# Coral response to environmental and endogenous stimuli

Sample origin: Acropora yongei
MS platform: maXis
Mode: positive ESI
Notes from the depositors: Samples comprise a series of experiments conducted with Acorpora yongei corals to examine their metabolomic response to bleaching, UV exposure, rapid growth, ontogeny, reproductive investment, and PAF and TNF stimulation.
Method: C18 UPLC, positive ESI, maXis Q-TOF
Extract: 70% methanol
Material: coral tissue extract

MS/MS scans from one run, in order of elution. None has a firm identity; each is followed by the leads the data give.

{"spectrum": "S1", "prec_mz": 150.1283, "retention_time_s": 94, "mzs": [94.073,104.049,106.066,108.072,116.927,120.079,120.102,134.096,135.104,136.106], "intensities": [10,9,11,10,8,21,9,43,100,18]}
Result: The ion is C10H16N+. This scan alone may not settle the call.

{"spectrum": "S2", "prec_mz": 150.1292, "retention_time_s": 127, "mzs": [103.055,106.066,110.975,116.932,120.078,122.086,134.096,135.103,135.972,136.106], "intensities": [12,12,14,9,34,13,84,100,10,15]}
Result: Best ion formula, uncertain: C10H16N+. This scan alone may not settle the call.

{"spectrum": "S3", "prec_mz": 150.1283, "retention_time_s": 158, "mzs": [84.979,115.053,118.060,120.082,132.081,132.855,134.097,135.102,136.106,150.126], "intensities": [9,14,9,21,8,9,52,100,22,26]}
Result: Best ion formula, uncertain: C10H16N+. This scan alone may not settle the call.

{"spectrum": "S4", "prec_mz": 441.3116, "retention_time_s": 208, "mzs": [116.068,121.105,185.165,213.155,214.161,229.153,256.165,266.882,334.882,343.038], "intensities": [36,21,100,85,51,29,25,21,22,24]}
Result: The ion is C22H41N4O5+. This scan alone may not settle the call. Some main peaks are unassigned, so the spectrum may be mixed.

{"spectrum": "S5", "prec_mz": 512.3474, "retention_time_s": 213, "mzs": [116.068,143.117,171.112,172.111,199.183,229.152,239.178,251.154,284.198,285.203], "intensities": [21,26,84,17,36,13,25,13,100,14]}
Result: Likely formula C25H45N5O6 ([M+H]+, ion C25H46N5O6+). This scan alone may not settle the call.

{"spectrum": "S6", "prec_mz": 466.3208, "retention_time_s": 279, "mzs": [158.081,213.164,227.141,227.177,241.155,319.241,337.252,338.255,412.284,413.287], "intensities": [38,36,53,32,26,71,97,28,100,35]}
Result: [M+H]+ of C26H43NO6; probably glycocholic acid, CC(CCC(=O)NCC(=O)O)C1CCC2C3C(O)CC4CC(O)CCC4(C)C3CC(O)C12C or a near isomer. Class: Steroids and steroid derivatives. This scan alone may not settle the call.
Chance of each structure for C26H43NO6 [M+H]+: glycocholic acid, CC(CCC(=O)NCC(=O)O)C1CCC2C3C(O)CC4CC(O)CCC4(C)C3CC(O)C12C (0.14); CC(CCC(=O)NCC(=O)O)C1CCC2C3(O)CCC4CC(O)CCC4(C)C3CC(O)C12C (0.10); CC(CCC(=O)NCC(=O)O)C1CCC2C3CC(O)C4CC(O)CCC4(C)C3CC(O)C12C (0.03); other (0.73)

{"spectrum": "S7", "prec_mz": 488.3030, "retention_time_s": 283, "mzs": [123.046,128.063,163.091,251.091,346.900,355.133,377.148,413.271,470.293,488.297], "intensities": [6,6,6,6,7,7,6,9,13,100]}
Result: Best ion formula, uncertain: C26H43NNaO6+. This scan alone may not settle the call.

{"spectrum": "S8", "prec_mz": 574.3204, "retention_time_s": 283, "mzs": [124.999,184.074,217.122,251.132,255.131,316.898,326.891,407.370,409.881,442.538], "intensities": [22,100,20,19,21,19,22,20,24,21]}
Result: Best ion formula, uncertain: C28H49NO9P+. This scan alone may not settle the call. Some main peaks are unassigned, so the spectrum may be mixed.

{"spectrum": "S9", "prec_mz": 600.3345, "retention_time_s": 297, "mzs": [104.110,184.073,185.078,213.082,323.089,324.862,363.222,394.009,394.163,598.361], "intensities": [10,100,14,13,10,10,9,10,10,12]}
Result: Best ion formula, uncertain: C30H51NO9P+. This scan alone may not settle the call.

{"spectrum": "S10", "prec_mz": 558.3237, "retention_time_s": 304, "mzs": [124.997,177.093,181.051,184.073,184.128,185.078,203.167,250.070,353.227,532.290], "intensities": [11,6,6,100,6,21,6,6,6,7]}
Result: Best ion formula, uncertain: C28H49NO8P+. This scan alone may not settle the call.

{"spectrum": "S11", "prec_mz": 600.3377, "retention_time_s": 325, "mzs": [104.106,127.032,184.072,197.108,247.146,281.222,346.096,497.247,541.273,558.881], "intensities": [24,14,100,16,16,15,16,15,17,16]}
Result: Best ion formula, uncertain: C30H51NO9P+. This scan alone may not settle the call.

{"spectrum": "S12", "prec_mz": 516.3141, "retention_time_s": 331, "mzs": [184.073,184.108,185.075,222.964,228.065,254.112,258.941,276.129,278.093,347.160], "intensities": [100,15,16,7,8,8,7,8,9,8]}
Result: Best ion formula, uncertain: C26H47NO7P+. This scan alone may not settle the call.

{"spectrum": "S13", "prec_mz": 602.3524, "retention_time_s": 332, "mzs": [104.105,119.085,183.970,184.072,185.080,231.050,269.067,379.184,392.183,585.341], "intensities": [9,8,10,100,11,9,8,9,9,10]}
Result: Best ion formula, uncertain: C30H53NO9P+. This scan alone may not settle the call.

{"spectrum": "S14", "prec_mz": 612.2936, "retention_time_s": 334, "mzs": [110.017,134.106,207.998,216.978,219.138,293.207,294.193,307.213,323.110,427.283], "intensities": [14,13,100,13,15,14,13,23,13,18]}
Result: Best ion formula, uncertain: C28H48NNaO10P+. This ion alone may not settle the call.

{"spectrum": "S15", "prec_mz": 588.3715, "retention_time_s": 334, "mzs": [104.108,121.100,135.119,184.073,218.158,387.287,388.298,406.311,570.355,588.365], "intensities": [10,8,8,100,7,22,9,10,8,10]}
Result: Tentatively the lipid PC 22:3 (C30H54NO8P, [M+H]+). This scan alone may not settle the call.

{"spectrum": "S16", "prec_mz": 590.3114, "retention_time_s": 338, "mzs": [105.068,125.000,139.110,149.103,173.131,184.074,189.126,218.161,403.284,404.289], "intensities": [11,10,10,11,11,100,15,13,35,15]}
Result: Likely formula C28H48NO10P ([M+H]+, ion C28H49NO10P+). This scan alone may not settle the call.
Chance of each structure for C28H48NO10P [M+H]+: CCCCCc1oc(C=CCCCCCCCCC(=O)OCC(O)COP(=O)(O)OCC(N)C(=O)O)c(C)c1C (in silico) (0.12); other (0.88)

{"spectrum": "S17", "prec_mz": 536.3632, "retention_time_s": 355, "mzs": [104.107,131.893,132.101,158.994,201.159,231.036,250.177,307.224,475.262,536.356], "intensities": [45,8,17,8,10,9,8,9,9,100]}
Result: Best ion formula, uncertain: C30H50NO7+. This scan alone may not settle the call.

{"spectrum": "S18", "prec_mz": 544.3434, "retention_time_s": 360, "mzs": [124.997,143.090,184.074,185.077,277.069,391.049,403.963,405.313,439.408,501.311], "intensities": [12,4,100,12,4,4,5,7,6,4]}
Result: Best ion formula, uncertain: C28H51NO7P+.

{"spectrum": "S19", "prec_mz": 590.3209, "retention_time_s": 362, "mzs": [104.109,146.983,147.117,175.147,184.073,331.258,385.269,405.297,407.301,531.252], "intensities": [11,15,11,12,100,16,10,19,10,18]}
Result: Best ion formula, uncertain: C30H50NNaO7P+. This scan alone may not settle the call.

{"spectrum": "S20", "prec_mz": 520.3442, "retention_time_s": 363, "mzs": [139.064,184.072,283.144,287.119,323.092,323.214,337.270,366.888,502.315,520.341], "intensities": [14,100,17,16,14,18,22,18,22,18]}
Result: Best ion formula, uncertain: C26H51NO7P+. This scan alone may not settle the call.

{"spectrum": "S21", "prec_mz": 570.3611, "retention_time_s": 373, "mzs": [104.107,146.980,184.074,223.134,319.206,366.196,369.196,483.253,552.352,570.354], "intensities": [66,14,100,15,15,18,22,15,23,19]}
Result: Tentatively the lipid LPC 22:5 (C30H53NO7P, [M]+).

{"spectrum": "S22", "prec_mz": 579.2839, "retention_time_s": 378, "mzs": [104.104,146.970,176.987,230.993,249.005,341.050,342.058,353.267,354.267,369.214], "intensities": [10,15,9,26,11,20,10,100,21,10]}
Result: Tentatively the lipid SQMG 16:0 (C25H48O11S, [M+Na]+).

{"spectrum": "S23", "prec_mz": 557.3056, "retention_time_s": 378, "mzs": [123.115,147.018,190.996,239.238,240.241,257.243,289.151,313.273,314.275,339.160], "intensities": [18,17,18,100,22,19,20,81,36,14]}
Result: Tentatively the lipid SQMG 16:0 (C25H48O11S, [M+H]+). This scan alone may not settle the call.

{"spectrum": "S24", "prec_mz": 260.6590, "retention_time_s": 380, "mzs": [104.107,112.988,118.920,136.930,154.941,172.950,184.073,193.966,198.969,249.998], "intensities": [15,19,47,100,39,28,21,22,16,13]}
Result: Reads as inorganic or metal-containing ion.

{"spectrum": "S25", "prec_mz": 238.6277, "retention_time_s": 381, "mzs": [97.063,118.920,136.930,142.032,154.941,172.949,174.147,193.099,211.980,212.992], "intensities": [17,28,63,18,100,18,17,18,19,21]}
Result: Reads as inorganic or metal-containing ion. This scan alone may not settle the call.

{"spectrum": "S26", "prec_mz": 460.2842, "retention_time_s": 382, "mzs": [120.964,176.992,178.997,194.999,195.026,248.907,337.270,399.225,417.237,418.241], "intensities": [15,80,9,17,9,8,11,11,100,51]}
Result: Tentatively the lipid LPE O-16:1 (C21H44NO6P, [M+Na]+).

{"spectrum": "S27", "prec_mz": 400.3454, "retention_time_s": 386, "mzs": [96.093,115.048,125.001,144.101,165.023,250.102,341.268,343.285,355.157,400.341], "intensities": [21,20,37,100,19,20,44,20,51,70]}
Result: Best ion formula, uncertain: C23H46NO4+. Some main peaks are unassigned, so the spectrum may be mixed.

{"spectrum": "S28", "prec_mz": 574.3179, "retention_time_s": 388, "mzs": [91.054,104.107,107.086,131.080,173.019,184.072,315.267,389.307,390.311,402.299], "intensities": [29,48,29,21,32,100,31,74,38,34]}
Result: Best ion formula, uncertain: C28H49NO9P+. This scan alone may not settle the call.

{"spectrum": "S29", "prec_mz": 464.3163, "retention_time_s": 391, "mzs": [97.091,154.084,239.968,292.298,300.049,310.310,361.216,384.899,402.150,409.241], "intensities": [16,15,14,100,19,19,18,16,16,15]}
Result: Best ion formula, uncertain: C23H47NO6P+. This scan alone may not settle the call.

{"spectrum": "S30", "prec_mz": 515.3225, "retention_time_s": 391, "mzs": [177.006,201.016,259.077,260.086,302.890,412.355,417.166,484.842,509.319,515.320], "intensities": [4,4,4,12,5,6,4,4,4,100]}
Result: Best ion formula, uncertain: C25H48NaO9+. This ion alone may not settle the call.

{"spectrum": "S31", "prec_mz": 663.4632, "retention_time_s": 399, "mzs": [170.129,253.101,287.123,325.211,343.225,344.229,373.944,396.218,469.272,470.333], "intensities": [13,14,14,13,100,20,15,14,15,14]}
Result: Best ion formula, uncertain: C40H64NaO6+. This scan alone may not settle the call.

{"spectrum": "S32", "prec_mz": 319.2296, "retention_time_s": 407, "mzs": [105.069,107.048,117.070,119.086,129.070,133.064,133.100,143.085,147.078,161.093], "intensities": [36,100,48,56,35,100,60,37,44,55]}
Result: Best ion formula, uncertain: C20H31O3+.

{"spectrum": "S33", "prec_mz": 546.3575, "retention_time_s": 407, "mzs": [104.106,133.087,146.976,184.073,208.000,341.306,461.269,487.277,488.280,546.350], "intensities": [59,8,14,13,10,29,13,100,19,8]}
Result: Tentatively the lipid LPC 18:0 (C26H54NO7P, [M+Na]+).

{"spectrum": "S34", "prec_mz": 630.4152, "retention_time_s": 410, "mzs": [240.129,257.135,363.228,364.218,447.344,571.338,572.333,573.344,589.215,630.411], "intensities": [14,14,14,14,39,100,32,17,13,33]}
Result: Tentatively the lipid PC 23:0 (C31H62NO8P, [M+Na]+). This ion alone may not settle the call.
